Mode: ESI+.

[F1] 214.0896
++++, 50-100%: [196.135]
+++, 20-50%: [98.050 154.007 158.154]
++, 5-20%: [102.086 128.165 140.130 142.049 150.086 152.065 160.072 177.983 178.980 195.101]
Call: Formula: undetermined. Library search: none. Elutes at 0.9 min.

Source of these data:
Source: Homo sapiens
Method: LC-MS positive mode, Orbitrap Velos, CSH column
Material: plasma
Extract: modified Folch chloroform/methanol
Project: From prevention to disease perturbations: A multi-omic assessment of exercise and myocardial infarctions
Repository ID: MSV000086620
